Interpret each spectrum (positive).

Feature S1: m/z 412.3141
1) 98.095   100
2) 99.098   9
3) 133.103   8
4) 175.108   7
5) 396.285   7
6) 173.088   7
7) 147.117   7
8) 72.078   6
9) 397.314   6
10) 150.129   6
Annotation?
Small ions: 150.129 C10H16N+, 147.117 C11H15+, 98.095 C6H12N+. Candidate ion formulas, none certain: C22H42N3O4+ 0.15. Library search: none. RT 1.6 min.

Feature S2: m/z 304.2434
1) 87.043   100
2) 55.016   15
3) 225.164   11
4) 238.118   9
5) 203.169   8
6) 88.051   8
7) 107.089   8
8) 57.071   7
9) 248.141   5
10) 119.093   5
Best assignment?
Small ions: 87.043 C4H7O2+, 57.071 C4H9+. No formula scored well. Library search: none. RT 1.9 min.

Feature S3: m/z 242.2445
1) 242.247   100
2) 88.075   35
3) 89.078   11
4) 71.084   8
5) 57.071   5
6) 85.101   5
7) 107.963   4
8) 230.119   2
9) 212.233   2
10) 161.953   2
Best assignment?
C15H32NO+; most likely C15H31NO as [M+H]+. No structure assigned. Confidence 0.87. RT 2.0 min.
Peak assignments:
- m/z 57.071 C4H9+ (loss of C11H23NO)
- m/z 71.084 C5H11+ (loss of C10H21NO)
- m/z 85.101 C6H13+ (loss of C9H19NO)
- m/z 88.075 C4H10NO+ (loss of C11H22)
- m/z 242.247 precursor
Candidates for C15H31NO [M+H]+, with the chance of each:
- 4-undecylmorpholine, CCCCCCCCCCCN1CCOCC1 (0.34)
- something else (0.66)

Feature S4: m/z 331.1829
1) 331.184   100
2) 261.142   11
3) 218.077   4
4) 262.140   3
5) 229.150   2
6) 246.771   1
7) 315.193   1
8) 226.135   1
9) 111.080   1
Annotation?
Candidate ion formulas, none certain: C19H27N2OS+ 0.46. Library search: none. RT 2.1 min.

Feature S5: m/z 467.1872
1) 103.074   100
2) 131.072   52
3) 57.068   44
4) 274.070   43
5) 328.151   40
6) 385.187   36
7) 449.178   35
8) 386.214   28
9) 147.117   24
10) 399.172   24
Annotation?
Precursor loses H2O to 449.178. Small ions: 57.068 C4H9+. No formula scored well. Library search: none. RT 2.2 min.

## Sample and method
Sample origin: Antarctic bacteria
Mass spectrometer: Agilent QTOF
Preparation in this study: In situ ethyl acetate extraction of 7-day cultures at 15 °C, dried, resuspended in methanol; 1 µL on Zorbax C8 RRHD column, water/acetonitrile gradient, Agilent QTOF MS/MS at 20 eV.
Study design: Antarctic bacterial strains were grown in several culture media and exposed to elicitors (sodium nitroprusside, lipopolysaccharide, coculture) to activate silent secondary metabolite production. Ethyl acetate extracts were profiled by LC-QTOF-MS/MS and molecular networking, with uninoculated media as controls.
Run details: treatment: sodium nitroprusside (SNP)
Study: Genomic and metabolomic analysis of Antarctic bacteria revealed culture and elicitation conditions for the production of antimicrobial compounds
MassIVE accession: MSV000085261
